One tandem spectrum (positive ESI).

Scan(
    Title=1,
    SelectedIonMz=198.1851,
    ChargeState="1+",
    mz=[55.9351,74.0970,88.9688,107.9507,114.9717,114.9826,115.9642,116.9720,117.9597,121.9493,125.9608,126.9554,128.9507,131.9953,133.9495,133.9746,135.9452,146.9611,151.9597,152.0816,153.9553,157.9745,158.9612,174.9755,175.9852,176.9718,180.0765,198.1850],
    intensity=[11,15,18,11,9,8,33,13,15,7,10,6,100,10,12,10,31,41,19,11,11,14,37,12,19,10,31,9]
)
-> Likely inorganic or metal-containing ion. Eluted at 8.3 min.

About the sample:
Sample origin: Homo sapiens
Acquired on: Q Exactive
Run details: material: blood plasma
Data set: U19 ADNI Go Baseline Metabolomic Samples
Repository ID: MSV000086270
